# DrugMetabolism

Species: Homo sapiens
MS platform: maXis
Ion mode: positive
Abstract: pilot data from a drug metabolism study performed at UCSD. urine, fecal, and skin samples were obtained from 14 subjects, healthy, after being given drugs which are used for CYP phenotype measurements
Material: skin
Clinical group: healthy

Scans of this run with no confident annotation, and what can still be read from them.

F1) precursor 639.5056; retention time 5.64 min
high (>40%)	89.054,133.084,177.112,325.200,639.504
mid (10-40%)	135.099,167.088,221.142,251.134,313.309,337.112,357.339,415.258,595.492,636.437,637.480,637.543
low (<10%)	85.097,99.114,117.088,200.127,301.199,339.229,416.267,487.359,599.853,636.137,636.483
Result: Ion C34H71O10+, likely [M+H]+ of C34H70O10; structure open.

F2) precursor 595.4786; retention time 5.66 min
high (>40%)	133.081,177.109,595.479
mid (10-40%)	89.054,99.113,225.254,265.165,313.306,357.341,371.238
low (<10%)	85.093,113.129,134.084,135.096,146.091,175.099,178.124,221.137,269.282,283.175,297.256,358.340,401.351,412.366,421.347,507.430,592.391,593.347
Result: Ion C32H67O9+, likely [M+H]+ of C32H66O9; structure open.

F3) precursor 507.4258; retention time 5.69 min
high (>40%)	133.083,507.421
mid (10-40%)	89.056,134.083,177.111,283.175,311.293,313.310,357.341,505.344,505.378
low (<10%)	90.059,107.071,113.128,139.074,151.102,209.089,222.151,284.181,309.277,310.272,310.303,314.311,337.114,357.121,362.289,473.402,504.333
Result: Tentative composition C28H59O7+. Some main peaks are unassigned, so the spectrum may be mixed.

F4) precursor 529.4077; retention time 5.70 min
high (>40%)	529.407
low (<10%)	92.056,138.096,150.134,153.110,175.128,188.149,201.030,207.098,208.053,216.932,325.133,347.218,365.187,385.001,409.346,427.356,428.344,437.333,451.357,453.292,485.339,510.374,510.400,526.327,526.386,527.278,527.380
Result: Composition C28H58NaO7+; not identified further. Another ion of the same compound would help confirm this.

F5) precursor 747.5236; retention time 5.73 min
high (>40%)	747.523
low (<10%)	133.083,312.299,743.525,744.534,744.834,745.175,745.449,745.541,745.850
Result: Tentative composition C42H77NaO7P+. Another ion of the same compound would help confirm this.

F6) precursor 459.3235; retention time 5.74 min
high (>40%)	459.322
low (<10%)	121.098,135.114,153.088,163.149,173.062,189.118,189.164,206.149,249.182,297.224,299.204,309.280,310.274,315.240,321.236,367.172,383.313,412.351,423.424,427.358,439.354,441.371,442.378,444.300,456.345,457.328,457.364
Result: Tentative composition C30H44NaO2+. Another ion of the same compound would help confirm this.

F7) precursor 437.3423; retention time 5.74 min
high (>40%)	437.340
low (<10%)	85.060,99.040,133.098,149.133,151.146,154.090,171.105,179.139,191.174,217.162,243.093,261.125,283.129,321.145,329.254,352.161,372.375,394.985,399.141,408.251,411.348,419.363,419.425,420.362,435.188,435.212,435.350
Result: Tentative composition C30H45O2+. A better scan would help confirm this.

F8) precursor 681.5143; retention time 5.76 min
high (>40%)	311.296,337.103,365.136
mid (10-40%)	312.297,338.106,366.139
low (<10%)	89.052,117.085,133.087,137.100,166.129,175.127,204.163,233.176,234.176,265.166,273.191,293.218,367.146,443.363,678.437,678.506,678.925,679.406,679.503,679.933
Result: Tentative composition C36H73O11+.

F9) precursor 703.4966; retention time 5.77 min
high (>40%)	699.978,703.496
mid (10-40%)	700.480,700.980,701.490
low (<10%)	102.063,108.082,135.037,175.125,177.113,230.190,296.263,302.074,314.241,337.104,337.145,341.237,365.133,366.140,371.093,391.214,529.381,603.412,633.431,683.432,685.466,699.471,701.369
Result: Composition C36H72NaO11+; not identified further. Another ion of the same compound would help confirm this.

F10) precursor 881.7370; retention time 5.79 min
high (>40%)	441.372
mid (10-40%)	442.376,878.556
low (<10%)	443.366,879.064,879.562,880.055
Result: Tentative composition C60H97O4+. Likely class: Prenol lipids.
Assigned peaks: 441.372 C30H49O2+

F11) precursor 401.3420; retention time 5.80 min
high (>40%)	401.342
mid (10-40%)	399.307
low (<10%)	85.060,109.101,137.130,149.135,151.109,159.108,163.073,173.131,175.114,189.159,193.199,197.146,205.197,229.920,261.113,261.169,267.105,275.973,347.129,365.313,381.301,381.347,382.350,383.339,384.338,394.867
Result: Tentative composition C27H45O2+.

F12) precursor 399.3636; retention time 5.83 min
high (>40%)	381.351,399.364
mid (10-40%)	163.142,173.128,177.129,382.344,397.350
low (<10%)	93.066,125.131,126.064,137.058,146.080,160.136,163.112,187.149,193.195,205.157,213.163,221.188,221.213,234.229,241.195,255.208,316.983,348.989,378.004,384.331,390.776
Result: Tentative composition C28H47O+.

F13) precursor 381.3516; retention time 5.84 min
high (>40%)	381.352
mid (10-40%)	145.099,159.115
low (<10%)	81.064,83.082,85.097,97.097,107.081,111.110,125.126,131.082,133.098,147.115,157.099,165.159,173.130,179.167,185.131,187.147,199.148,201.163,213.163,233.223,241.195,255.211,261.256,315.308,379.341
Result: Tentative composition C28H45+.

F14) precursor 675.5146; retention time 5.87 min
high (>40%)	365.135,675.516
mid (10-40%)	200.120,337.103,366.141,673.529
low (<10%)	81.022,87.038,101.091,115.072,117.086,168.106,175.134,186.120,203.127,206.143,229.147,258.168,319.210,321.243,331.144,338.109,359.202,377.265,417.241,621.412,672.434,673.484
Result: Composition C39H72NaO7+; not identified further. Another ion of the same compound would help confirm this.

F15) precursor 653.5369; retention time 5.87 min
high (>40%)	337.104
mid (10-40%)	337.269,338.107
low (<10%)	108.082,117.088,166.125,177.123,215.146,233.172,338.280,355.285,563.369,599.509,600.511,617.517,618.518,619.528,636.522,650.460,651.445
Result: Composition C39H73O7+; not identified further. A better scan would help confirm this.

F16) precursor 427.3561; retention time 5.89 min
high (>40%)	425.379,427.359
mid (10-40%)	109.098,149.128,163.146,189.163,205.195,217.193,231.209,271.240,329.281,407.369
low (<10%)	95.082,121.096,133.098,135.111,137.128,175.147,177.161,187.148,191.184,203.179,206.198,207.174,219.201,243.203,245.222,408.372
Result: Ion C29H47O2+, likely [M+H]+ of C29H46O2; structure open.

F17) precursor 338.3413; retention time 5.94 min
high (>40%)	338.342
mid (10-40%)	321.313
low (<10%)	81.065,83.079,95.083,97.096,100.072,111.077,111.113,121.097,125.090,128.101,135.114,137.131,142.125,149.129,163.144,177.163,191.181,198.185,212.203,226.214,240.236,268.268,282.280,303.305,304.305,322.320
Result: Composition C22H44NO+; not identified further. A better scan would help confirm this.

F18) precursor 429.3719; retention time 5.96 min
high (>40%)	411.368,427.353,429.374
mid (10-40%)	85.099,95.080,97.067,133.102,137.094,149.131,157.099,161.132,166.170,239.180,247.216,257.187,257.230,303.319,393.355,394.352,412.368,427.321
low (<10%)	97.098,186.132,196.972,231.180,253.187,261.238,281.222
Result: Tentative composition C29H49O2+.

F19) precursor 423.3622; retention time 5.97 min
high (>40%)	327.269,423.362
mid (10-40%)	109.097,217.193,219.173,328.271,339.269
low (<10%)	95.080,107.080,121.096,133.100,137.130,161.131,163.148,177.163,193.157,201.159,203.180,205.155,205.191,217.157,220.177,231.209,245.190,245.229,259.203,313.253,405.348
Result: Ion C30H47O+, likely [M+H]+ of C30H46O; structure open.
Assigned peaks: 423.362 C30H47O+ (precursor); 405.348 C30H45+ (H2O lost); 339.269 C24H35O+ (C6H12 lost); 327.269 C23H35O+ (C7H12 lost); 313.253 C22H33O+; 259.203 C18H27O+; 245.190 C17H25O+; 231.209 C17H27+; 219.173 C15H23O+; 217.193 C16H25+; 217.157 C15H21O+; 203.180 C15H23+; 193.157 C13H21O+; 177.163 C13H21+; 163.148 C12H19+; 161.131 C12H17+; 133.100 C10H13+
